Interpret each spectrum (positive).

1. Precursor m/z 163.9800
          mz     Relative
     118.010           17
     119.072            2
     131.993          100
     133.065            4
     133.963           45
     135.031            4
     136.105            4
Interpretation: Reads as inorganic or metal-containing ion. This scan alone may not settle the call. RT 954 s.

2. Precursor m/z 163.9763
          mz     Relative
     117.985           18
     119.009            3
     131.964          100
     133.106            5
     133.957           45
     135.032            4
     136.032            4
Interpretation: Reads as inorganic or metal-containing ion. This scan alone may not settle the call. RT 957 s.

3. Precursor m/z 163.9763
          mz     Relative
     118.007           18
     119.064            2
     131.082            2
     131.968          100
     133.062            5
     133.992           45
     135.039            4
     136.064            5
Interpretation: Reads as inorganic or metal-containing ion. This scan alone may not settle the call. RT 962 s.

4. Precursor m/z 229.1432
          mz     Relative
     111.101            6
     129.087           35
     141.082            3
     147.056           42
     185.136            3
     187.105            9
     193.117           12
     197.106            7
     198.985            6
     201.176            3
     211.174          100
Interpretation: Ion formula probably C12H21O4+. This scan alone may not settle the call. Some main peaks are unassigned, so the spectrum may be mixed. RT 877 s.

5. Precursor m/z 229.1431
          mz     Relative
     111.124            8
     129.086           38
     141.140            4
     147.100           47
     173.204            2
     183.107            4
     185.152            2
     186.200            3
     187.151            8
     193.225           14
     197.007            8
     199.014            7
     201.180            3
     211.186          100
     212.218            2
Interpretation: Ion formula probably C12H21O4+. This scan alone may not settle the call. Some main peaks are unassigned, so the spectrum may be mixed. RT 875 s.

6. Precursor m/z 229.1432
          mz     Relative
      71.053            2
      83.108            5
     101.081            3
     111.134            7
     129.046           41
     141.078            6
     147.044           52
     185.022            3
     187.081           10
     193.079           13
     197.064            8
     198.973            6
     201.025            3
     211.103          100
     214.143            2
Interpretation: Ion formula probably C12H21O4+. This scan alone may not settle the call. Some main peaks are unassigned, so the spectrum may be mixed. RT 878 s.

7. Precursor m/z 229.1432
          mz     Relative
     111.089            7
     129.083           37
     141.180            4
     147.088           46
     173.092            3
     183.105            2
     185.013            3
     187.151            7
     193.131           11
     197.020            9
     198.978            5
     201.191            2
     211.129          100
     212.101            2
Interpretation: Ion formula probably C12H21O4+. This scan alone may not settle the call. RT 891 s.

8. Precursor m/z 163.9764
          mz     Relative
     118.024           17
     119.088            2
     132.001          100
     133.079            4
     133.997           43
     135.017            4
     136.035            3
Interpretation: Reads as inorganic or metal-containing ion. This scan alone may not settle the call. RT 965 s.

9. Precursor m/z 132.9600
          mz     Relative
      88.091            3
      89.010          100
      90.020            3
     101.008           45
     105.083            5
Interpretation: Reads as inorganic or metal-containing ion. This scan alone may not settle the call. RT 902 s.

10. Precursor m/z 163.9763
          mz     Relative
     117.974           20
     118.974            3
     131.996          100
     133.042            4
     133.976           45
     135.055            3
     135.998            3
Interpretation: Reads as inorganic or metal-containing ion. This scan alone may not settle the call. RT 960 s.

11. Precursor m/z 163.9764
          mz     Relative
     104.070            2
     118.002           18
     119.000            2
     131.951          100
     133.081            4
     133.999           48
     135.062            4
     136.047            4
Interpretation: Reads as inorganic or metal-containing ion. This scan alone may not settle the call. RT 961 s.

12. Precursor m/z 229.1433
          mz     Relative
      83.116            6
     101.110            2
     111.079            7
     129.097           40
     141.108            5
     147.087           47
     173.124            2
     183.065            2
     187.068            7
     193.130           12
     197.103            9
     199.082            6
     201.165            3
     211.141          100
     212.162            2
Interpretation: Ion formula probably C12H21O4+. This scan alone may not settle the call. Some main peaks are unassigned, so the spectrum may be mixed. RT 890 s.

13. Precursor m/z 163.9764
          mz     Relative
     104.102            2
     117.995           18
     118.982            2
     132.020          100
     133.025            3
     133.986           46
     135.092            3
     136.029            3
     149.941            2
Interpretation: Reads as inorganic or metal-containing ion. This scan alone may not settle the call. RT 966 s.

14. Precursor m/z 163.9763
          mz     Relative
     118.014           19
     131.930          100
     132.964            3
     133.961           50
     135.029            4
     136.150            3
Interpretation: Reads as inorganic or metal-containing ion. RT 952 s.

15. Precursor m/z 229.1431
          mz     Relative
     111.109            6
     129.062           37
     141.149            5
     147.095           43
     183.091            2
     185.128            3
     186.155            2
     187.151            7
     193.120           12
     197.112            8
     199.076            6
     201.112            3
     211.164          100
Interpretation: Ion formula probably C12H21O4+. This scan alone may not settle the call. Some main peaks are unassigned, so the spectrum may be mixed. RT 882 s.

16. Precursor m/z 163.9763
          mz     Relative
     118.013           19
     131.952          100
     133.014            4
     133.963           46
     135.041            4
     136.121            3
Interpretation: Reads as inorganic or metal-containing ion. RT 959 s.

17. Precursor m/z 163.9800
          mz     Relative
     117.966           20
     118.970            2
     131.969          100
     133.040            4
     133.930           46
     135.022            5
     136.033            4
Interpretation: Reads as inorganic or metal-containing ion. RT 963 s.

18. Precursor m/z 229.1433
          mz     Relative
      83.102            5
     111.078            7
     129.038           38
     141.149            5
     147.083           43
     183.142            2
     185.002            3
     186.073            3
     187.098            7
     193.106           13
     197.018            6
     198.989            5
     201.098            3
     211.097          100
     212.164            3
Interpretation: Ion formula probably C12H21O4+. This scan alone may not settle the call. Some main peaks are unassigned, so the spectrum may be mixed. RT 883 s.

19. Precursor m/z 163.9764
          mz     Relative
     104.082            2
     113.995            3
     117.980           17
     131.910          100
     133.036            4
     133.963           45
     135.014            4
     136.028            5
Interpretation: Reads as inorganic or metal-containing ion. RT 964 s.

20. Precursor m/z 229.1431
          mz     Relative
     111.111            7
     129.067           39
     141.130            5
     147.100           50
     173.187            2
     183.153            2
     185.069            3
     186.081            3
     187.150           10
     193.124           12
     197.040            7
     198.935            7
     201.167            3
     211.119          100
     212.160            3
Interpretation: Ion formula probably C12H21O4+. This scan alone may not settle the call. Some main peaks are unassigned, so the spectrum may be mixed. RT 876 s.

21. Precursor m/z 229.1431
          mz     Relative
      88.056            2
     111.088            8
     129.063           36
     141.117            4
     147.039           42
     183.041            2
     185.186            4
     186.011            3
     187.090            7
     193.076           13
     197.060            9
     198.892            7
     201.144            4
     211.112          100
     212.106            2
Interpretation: Ion formula probably C12H21O4+. This scan alone may not settle the call. Some main peaks are unassigned, so the spectrum may be mixed. RT 880 s.

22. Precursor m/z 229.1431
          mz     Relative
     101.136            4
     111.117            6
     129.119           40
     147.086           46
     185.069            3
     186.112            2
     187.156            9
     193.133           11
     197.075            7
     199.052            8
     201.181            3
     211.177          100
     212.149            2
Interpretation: Ion formula probably C12H21O4+. This scan alone may not settle the call. Some main peaks are unassigned, so the spectrum may be mixed. RT 874 s.

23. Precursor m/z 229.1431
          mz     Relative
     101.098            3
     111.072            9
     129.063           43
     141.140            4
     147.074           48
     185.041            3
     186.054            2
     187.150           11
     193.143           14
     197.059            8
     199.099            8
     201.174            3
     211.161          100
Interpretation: Ion formula probably C12H21O4+. This scan alone may not settle the call. Some main peaks are unassigned, so the spectrum may be mixed. RT 879 s.

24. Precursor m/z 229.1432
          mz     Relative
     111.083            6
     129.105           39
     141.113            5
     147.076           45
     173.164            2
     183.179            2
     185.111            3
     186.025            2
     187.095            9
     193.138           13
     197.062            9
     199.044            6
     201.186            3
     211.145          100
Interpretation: Ion formula probably C12H21O4+. This scan alone may not settle the call. Some main peaks are unassigned, so the spectrum may be mixed. RT 881 s.

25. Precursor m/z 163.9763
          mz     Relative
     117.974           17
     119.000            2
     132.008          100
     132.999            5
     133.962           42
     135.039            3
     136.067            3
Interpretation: Reads as inorganic or metal-containing ion. This scan alone may not settle the call. RT 958 s.

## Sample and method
Sample origin: Homo sapiens
MS platform: LTQ Orbitrap Velos (Thermo Scientific)
Run details: material: maternal plasma
Data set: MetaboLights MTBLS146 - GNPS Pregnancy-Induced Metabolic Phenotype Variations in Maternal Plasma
Tags: Homo sapiens
